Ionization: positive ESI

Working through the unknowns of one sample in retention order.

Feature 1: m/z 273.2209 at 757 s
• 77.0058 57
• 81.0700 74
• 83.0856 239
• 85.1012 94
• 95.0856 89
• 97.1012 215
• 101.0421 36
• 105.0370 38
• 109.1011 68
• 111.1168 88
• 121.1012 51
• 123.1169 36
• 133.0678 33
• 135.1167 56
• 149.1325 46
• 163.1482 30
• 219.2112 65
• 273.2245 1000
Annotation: Formula candidates: C19H29O+, score 0.89. Assuming C19H29O+: fragment formulas: 219.2112 C16H27+, 163.1482 C12H19+, 149.1325 C11H17+, 135.1167 C10H15+, 123.1169 C9H15+, 121.1012 C9H13+, 111.1168 C8H15+, 109.1011 C8H13+, 97.1012 C7H13+, 95.0856 C7H11+, 85.1012 C6H13+, 83.0856 C6H11+, 81.0700 C6H9+. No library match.

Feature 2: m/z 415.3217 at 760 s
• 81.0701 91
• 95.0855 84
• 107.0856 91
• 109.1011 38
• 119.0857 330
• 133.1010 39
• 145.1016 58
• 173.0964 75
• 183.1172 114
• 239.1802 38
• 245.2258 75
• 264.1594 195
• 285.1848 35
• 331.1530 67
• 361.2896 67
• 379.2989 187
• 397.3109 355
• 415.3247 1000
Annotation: Neutral losses: H2O to 397.3109, 3 H2O to 361.2896. Low-mass fragments fit 145.1016 C11H13+, 133.1010 C10H13+, 119.0857 C9H11+, 109.1011 C8H13+, 107.0856 C8H11+, 95.0855 C7H11+, 81.0701 C6H9+. Formula: undetermined. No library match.

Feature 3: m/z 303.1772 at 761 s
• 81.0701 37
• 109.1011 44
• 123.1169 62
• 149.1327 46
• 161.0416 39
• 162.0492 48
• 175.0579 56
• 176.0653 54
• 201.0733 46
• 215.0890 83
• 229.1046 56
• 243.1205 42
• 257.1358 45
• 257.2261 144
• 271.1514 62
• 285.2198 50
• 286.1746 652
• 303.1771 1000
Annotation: Low-mass fragments fit 149.1327 C11H17+, 123.1169 C9H15+, 109.1011 C8H13+, 81.0701 C6H9+. Formula candidates: C19H27OS+, score 0.12. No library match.

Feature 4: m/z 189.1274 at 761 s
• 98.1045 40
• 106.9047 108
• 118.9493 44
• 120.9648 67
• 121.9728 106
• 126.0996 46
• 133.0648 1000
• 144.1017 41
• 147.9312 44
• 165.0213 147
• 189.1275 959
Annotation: Ion formula probably C13H17O+. Estimated probability 0.80.
Assigned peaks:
  133.0648 C9H9O+ (loss of C4H8)
  189.1275 C13H17O+ precursor

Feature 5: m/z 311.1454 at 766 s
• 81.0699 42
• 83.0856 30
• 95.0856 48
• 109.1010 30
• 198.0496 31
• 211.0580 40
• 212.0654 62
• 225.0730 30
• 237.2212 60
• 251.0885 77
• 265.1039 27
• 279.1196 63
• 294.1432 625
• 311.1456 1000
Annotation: Neutral losses: CH4O to 279.1196. Low-mass fragments fit 95.0856 C7H11+, 81.0699 C6H9+. Formula: undetermined. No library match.

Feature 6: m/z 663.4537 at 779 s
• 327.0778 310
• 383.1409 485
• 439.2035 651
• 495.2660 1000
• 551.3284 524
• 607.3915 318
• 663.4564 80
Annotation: Neutral losses: C4H8 to 607.3915. Formula candidates: C42H64O4P+, score 0.57. If right, neutral C42H63O4P, [M+H]+. Assuming C42H64O4P+: fragment formulas: 607.3915 C38H56O4P+, 551.3284 C34H48O4P+, 495.2660 C30H40O4P+, 439.2035 C26H32O4P+, 383.1409 C22H24O4P+, 327.0778 C18H16O4P+. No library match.

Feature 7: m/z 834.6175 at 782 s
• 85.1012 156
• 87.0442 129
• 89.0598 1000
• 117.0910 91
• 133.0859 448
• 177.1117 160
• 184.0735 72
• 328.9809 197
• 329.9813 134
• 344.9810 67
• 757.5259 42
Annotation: [M+NH4]+ of C41H84O15; a weak lead is CCCCCCCCCCCCCOCCOCCOCCOCCOCCOCCOCCOCCOCCOCCOCCOCCOCCOCCO or something close to it. Class: Organooxygen compounds. Estimated probability 0.50.
Assigned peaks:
  85.1012 C6H13+
  87.0442 C4H7O2+
  89.0598 C4H9O2+
  117.0910 C6H13O2+
  133.0859 C6H13O3+
  177.1117 C8H17O4+
Ranked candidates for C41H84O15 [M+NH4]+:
  CCCCCCCCCCCCCOCCOCCOCCOCCOCCOCCOCCOCCOCCOCCOCCOCCOCCOCCO: 37%
  CC(C)CCCCCCCCCCOCCOCCOCCOCCOCCOCCOCCOCCOCCOCCOCCOCCOCCOCCO: 5%
  not listed: 58%

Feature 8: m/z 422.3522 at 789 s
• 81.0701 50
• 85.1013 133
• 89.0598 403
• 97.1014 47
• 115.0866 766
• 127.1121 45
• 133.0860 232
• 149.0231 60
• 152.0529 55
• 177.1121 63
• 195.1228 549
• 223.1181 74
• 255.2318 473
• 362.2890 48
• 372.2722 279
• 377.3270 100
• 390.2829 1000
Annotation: Low-mass fragments fit 133.0860 C6H13O3+, 115.0866 C5H11N2O+, 89.0598 C4H9O2+, 85.1013 C6H13+, 81.0701 C6H9+. Commonly read as 133.0860 (polyethylene glycol unit), 89.0598 (polyethylene glycol unit), though other structures fit. Formula: undetermined. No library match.

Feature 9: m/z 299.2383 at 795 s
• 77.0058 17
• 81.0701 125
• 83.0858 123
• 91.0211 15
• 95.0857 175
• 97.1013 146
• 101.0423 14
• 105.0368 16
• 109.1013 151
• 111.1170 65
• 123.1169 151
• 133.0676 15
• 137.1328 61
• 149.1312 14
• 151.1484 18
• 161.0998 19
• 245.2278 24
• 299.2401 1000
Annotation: C18H35OS+; most likely C18H34OS as [M+H]+. No structure assigned. Estimated probability 0.89.
Assigned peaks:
  77.0058 C2H5OS+
  81.0701 C6H9+
  83.0858 C6H11+
  91.0211 C3H7OS+
  95.0857 C7H11+
  97.1013 C7H13+
  101.0423 C5H9S+
  105.0368 C4H9OS+
  109.1013 C8H13+
  111.1170 C8H15+
  123.1169 C9H15+
  133.0676 C6H13OS+
  137.1328 C10H17+
  151.1484 C11H19+
  161.0998 C8H17OS+
  299.2401 C18H35OS+ precursor

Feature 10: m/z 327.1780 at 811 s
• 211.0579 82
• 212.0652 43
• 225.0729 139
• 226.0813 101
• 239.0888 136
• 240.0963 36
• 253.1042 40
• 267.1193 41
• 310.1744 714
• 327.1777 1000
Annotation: Ion formula probably C21H27OS+. Estimated probability 0.61.
Assigned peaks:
  211.0579 C14H11S+
  225.0729 C15H13S+
  226.0813 C15H14S+•
  239.0888 C16H15S+ (loss of C5H12O)
  253.1042 C17H17S+ (loss of C4H10O)
  267.1193 C18H19S+ (loss of C3H8O)
  310.1744 C21H26S+•
  327.1777 C21H27OS+ precursor

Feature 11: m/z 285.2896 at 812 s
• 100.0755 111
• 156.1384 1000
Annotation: [M+H]+ of C17H36N2O; a weak lead is 1,1,3,3-Tetrabutylurea, CCCCN(CCCC)C(=O)N(CCCC)CCCC or something close to it. Estimated probability 0.54.
Assigned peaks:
  100.0755 C5H10NO+
  156.1384 C9H18NO+
Ranked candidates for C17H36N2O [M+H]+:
  1,1,3,3-Tetrabutylurea, CCCCN(CCCC)C(=O)N(CCCC)CCCC: 22%
  not listed: 78%

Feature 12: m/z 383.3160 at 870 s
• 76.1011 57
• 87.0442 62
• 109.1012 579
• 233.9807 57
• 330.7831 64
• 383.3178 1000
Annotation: Ion formula probably C23H43O4+. Estimated probability 0.62.
Assigned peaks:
  87.0442 C4H7O2+
  109.1012 C8H13+
  383.3178 C23H43O4+ precursor
Ranked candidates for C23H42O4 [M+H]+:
  CCCCCCOC(=O)C1CCC(C(=O)OCCCCC(C)C)C(CC)C1: 14%
  CCC1(C(=O)O)CCCCC1(CCCCCCCCCCC(C)C)C(=O)O: 3%
  1-O-heptyl 4-O-hexyl 2-ethylcyclohexane-1,4-dicarboxylate, CCCCCCCOC(=O)C1CCC(C(=O)OCCCCCC)CC1CC: 3%
  not listed: 80%

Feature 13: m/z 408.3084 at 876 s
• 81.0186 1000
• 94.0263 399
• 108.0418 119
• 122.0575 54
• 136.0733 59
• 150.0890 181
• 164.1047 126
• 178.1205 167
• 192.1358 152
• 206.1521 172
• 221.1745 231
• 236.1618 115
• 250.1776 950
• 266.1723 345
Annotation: Formula candidates: C22H43NNaO4+, score 0.09. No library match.

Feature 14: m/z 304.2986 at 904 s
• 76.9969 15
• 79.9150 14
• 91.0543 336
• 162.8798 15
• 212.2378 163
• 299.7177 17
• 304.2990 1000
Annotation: Ion formula probably C21H38N+. Class: Benzene and substituted derivatives. Estimated probability 0.87.
Assigned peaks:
  91.0543 C7H7+
  212.2378 C14H30N+ (loss of C7H8)
  304.2990 C21H38N+ precursor

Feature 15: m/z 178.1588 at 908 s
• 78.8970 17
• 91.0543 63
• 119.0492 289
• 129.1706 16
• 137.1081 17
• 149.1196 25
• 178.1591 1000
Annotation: Ion formula probably C12H20N+.

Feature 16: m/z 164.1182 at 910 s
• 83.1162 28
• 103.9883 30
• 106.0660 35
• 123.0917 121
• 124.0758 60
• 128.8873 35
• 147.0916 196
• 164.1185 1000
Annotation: Composition C9H14N3+; not identified further. This scan alone may not settle the call. Estimated probability 0.96.
Assigned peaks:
  106.0660 C7H8N+ (loss of C2H6N2)
  123.0917 C7H11N2+ (loss of C2H3N)
  147.0916 C9H11N2+ (loss of NH3)
  164.1185 C9H14N3+ precursor

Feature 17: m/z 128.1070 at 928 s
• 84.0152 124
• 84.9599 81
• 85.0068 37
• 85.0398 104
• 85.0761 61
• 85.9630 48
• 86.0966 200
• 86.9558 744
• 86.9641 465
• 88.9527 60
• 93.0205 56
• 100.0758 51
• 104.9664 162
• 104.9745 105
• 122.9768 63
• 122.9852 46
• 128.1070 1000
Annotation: C7H14NO+; most likely C7H13NO as [M+H]+. No structure assigned. Much of the strong signal is not assigned to this ion.

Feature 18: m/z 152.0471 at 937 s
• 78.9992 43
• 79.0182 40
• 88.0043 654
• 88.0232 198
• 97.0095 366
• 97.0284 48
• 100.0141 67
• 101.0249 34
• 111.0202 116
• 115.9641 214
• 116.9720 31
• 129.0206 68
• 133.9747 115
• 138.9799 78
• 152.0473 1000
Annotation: Low-mass fragments fit 97.0284 C5H5O2+, 79.0182 C5H3O+. Formula: undetermined. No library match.

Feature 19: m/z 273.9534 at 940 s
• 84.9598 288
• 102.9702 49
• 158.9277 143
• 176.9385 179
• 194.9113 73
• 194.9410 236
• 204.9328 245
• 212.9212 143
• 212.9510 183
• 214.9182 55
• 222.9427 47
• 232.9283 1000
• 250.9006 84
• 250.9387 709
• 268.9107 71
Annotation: Likely inorganic or metal-containing ion. Estimated probability 0.80.

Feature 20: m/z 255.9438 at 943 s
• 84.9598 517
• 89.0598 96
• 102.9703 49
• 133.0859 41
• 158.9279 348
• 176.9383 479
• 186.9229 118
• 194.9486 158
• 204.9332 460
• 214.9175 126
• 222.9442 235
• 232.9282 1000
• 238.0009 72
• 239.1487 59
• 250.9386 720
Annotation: Likely inorganic or metal-containing ion. Estimated probability 0.80.

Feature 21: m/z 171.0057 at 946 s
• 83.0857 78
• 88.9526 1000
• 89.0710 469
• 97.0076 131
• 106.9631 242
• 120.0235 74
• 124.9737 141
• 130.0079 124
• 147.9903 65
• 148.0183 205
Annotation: Formula: undetermined. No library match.

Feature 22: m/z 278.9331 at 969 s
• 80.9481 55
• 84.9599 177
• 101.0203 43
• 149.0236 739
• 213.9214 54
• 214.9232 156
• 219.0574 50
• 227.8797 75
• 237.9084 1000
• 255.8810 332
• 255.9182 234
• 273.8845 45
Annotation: Likely inorganic or metal-containing ion. Estimated probability 0.65.

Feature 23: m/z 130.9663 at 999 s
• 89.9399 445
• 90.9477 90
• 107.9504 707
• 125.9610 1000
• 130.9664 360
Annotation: Likely inorganic or metal-containing ion. Estimated probability 0.80.

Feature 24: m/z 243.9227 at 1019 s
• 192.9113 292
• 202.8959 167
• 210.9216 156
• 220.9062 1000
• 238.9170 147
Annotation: Likely inorganic or metal-containing ion. Estimated probability 0.80.
